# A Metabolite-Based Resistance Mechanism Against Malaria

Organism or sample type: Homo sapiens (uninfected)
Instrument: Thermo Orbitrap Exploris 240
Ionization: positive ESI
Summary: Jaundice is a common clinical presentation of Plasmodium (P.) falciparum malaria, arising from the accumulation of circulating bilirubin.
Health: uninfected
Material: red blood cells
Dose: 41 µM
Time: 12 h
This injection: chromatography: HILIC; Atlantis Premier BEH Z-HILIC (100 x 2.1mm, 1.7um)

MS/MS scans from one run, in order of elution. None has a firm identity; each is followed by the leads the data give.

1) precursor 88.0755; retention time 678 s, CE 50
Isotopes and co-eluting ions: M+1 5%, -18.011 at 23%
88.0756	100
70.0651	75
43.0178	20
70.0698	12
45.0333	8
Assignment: Likely formula C4H9NO ([M+H]+, ion C4H10NO+).
Peak formulas, by exact mass: m/z 43.0178 C2H3O+ | m/z 45.0333 C2H5O+ | m/z 70.0651 C4H8N+ | m/z 88.0756 C4H10NO+ (precursor)

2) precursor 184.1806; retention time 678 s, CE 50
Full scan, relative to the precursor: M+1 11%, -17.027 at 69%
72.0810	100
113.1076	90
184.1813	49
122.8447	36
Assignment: Likely formula C10H21N3 ([M+H]+, ion C10H22N3+).
Peak formulas, by exact mass: m/z 72.0810 C4H10N+ | m/z 113.1076 C6H13N2+ | m/z 184.1813 C10H22N3+ (precursor)

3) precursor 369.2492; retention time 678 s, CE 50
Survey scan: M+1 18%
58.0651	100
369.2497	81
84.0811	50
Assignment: Best ion formula, uncertain: C18H33N4O4+. A better scan would help confirm this.
Peak formulas, by exact mass: m/z 58.0651 C3H8N+ | m/z 84.0811 C5H10N+ | m/z 369.2497 C18H33N4O4+ (precursor)

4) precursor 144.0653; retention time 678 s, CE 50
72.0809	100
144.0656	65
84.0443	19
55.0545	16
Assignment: Likely formula C6H9NO3 ([M+H]+, ion C6H10NO3+). The spectrum may be mixed.
Peak formulas, by exact mass: m/z 55.0545 C4H7+ | m/z 72.0809 C4H10N+ | m/z 84.0443 C4H6NO+ | m/z 144.0656 C6H10NO3+ (precursor)
Candidates for C6H9NO3 [M+H]+, with the chance of each: Trimethadione, CN1C(=O)OC(C)(C)C1=O, p=0.35 | 3-amino-3,4-dimethyloxolane-2,5-dione, CC1C(=O)OC(=O)C1(C)N, p=0.05 | none of these, p=0.60

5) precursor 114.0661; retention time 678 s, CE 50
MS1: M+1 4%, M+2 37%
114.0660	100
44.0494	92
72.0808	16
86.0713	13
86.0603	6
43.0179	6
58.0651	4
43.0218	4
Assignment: [M+H]+ of C4H7N3O, probably Creatinine, CN1CC(=O)NC1=N. Likely class: Carboxylic acids and derivatives.
Peak formulas, by exact mass: m/z 43.0179 C2H3O+ | m/z 44.0494 C2H6N+ | m/z 58.0651 C3H8N+ | m/z 86.0713 C3H8N3+ | m/z 114.0660 C4H8N3O+ (precursor)
Candidates for C4H7N3O [M+H]+, with the chance of each: Creatinine, CN1CC(=O)NC1=N, p=0.87 | none of these, p=0.13

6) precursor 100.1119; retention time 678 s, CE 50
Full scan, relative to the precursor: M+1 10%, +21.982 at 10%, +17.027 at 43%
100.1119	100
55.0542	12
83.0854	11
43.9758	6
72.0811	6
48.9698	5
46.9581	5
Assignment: Likely formula C6H13N ([M+H]+, ion C6H14N+).
Peak formulas, by exact mass: m/z 55.0542 C4H7+ | m/z 72.0811 C4H10N+ | m/z 83.0854 C6H11+ | m/z 100.1119 C6H14N+ (precursor)
Candidates for C6H13N [M+H]+, with the chance of each: Cyclohexylamine, NC1CCCCC1, p=0.12 | 2,2,3,3-tetramethylaziridine, CC1(C)NC1(C)C, p=0.04 | none of these, p=0.84

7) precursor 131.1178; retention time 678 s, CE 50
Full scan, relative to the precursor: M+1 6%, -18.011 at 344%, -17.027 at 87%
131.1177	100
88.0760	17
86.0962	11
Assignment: Likely formula C6H14N2O ([M+H]+, ion C6H15N2O+). A better scan would help confirm this.
Peak formulas, by exact mass: m/z 86.0962 C5H12N+ | m/z 88.0760 C4H10NO+ | m/z 131.1177 C6H15N2O+ (precursor)

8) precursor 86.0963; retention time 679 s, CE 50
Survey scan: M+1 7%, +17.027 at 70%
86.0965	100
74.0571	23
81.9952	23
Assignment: Ion formula C5H12N+; adduct and structure open. May be an in-source fragment.

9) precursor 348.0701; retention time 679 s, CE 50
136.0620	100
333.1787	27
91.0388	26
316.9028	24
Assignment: Likely formula C10H14N5O7P ([M+H]+, ion C10H15N5O7P+). The spectrum may be mixed.
Peak formulas, by exact mass: m/z 91.0388 C3H7O3+ | m/z 136.0620 C5H6N5+
Candidates for C10H14N5O7P [M+H]+, with the chance of each: 2'-Adenylic acid, Nc1ncnc2c1ncn2C1OC(CO)C(O)C1OP(=O)(O)O, p=0.30 | none of these, p=0.70

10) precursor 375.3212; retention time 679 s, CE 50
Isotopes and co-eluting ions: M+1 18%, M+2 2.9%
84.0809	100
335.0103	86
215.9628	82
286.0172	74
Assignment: Best ion formula, uncertain: C20H43N2O4+. Some main peaks are unassigned, so the spectrum may be mixed.

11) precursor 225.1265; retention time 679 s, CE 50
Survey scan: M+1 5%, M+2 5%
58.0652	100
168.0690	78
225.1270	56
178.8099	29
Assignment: Likely formula C8H20N2O3S ([M+H]+, ion C8H21N2O3S+).
Peak formulas, by exact mass: m/z 58.0652 C3H8N+ | m/z 168.0690 C5H14NO3S+ | m/z 225.1270 C8H21N2O3S+ (precursor)

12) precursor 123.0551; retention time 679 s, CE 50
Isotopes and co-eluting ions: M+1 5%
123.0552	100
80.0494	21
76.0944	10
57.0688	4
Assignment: Likely formula C6H6N2O ([M+H]+, ion C6H7N2O+).
Peak formulas, by exact mass: m/z 80.0494 C5H6N+ | m/z 123.0552 C6H7N2O+ (precursor)
Candidates for C6H6N2O [M+H]+, with the chance of each: Nicotinamide, NC(=O)c1cccnc1, p=0.43 | Isonicotinamide, NC(=O)c1ccncc1, p=0.09 | 4H-pyrrolo[1,2-e][1,2,5]oxadiazine, C1=NOc2cccn2C1, p=0.06 | none of these, p=0.42

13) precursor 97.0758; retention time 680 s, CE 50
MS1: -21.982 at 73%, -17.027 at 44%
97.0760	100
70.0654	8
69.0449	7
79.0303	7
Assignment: Likely formula C5H8N2 ([M+H]+, ion C5H9N2+).
Peak formulas, by exact mass: m/z 69.0449 C3H5N2+ | m/z 70.0654 C4H8N+ | m/z 97.0760 C5H9N2+ (precursor)

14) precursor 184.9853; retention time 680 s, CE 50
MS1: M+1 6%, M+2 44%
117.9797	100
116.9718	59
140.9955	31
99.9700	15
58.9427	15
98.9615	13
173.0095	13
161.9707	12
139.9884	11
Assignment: Likely inorganic or metal-containing ion.

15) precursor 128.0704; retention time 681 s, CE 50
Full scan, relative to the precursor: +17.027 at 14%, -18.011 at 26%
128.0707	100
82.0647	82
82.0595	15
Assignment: Ion formula C6H10NO2+; adduct and structure open. A better scan would help confirm this.
Peak formulas, by exact mass: m/z 82.0647 C5H8N+ | m/z 128.0707 C6H10NO2+ (precursor)
Candidates for C6H9NO2 [M+H]+, with the chance of each: 2,3,4,5-tetrahydropyridine-2-carboxylic acid, O=C(O)C1CCCC=N1, p=0.14 | 4-methyl-2,3-dihydro-1H-pyrrole-2-carboxylic acid, CC1=CNC(C(=O)O)C1, p=0.07 | 4-Methylene-proline, C=C1CNC(C(=O)O)C1, p=0.07 | none of these, p=0.72
